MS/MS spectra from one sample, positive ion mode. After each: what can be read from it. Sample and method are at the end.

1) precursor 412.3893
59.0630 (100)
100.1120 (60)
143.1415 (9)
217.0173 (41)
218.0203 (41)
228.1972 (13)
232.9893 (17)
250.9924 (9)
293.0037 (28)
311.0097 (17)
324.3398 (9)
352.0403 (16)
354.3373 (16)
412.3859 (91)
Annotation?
Fragments with one fitting formula: 100.1120 C6H14N+. RT 2.0 min.

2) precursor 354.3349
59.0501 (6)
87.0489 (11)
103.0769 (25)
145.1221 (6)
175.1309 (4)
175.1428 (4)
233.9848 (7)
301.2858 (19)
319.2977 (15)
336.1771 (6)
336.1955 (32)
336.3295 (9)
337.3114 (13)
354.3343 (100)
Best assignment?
Mass differences fit H2O + NH3 to 319.2977. Fragments with one fitting formula: 59.0501 C3H7O+. RT 2.5 min.

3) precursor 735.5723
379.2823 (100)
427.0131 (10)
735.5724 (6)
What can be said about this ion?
Likely the lipid MG 18:1 (C21H40O4, [2M+Na]+). Another ion of the same compound would help confirm this. RT 2.9 min.

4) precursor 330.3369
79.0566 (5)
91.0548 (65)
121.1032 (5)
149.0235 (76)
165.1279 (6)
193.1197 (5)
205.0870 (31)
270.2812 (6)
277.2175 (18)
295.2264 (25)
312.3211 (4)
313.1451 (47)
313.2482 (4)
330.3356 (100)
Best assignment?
Ion formula probably C20H44NO2+. Some main peaks are unassigned, so the spectrum may be mixed. RT 3.1 min.

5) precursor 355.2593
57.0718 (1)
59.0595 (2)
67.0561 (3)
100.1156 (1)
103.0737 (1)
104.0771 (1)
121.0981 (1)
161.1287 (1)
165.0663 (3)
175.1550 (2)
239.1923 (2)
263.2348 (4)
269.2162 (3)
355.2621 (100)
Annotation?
Ion formula probably C22H36NaO2+. Another ion of the same compound would help confirm this. RT 2.5 min.

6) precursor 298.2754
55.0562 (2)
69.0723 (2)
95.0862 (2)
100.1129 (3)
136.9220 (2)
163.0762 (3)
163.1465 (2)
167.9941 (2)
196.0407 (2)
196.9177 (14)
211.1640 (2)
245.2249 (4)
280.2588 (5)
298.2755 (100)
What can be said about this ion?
Fragments with one fitting formula: 100.1129 C6H14N+, 95.0862 C7H11+. RT 2.0 min.

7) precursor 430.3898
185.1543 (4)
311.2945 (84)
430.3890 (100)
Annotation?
Ion formula probably C25H52NO4+. Likely class: Fatty Acyls. RT 3.0 min.
Peak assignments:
- 185.1543: C11H21O2+
- 311.2945: C20H39O2+
- 430.3890: precursor

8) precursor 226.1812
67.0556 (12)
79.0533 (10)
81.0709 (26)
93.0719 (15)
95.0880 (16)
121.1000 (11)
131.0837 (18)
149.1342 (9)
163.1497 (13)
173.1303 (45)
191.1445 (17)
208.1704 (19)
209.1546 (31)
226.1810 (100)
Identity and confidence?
Ion formula probably C13H24NO2+. Another ion of the same compound would help confirm this. RT 3.1 min.

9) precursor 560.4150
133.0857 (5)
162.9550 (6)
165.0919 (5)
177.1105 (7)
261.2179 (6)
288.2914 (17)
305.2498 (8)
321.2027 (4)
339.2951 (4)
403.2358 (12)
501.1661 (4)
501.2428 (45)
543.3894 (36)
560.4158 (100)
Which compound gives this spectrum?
Ion formula probably C30H58NO8+. This spectrum alone may not be enough to confirm it. RT 1.8 min.
Peak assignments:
- 165.0919: C10H13O2+
- 288.2914: C17H38NO2+
- 305.2498: C20H33O2+
- 403.2358: C20H35O8+
- 543.3894: C30H55O8+ (NH3 lost)
- 560.4158: precursor

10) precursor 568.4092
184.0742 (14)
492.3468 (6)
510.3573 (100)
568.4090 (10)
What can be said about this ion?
Formula candidates: C34H54N3O4+ (100% of fragment height). RT 2.1 min.

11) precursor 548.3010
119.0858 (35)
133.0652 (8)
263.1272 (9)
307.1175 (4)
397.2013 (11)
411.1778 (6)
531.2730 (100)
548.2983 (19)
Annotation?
C33H42NO6+; most likely C33H38O6 as [M+NH4]+. No structure assigned. RT 2.3 min.
Peak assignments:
- 119.0858: C9H11+
- 133.0652: C9H9O+
- 263.1272: C15H19O4+
- 307.1175: C16H19O6+
- 397.2013: C24H29O5+
- 531.2730: C33H39O6+ (NH3 lost)
- 548.2983: precursor

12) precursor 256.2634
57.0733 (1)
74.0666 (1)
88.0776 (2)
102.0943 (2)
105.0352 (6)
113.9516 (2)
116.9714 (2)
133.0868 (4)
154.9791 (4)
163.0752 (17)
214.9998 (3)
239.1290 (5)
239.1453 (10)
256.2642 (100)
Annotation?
No confident match or formula. RT 2.6 min.

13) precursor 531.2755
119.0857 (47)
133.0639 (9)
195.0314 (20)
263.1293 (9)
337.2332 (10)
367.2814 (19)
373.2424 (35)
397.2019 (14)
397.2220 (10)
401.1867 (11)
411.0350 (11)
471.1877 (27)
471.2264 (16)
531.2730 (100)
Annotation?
Fragments with one fitting formula: 119.0857 C9H11+. RT 3.2 min.

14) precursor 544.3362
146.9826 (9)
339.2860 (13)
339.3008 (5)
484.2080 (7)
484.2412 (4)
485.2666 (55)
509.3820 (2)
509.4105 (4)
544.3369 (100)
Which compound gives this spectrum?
Mass differences fit C3H9N to 485.2666. Formula candidates: C26H52NNaO7P+ (61% of fragment height). Top candidate: [M+Na]+ of C26H52NO7P. Under C26H52NNaO7P+: fragments: 485.2666 C23H43NaO7P+, 339.2860 C19H40NaO3+, 146.9826 C2H5NaO4P+. RT 2.5 min.

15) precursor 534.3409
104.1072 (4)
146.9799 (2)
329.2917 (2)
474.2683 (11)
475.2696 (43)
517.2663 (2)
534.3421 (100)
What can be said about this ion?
Mass differences fit C3H9N to 475.2696. Fragments with one fitting formula: 104.1072 C5H14NO+. RT 2.1 min.

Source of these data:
Organism or sample type: Homo sapiens
Material: cultured liver cells
Method: positive mode QTOF
Strain: Huh-7
Data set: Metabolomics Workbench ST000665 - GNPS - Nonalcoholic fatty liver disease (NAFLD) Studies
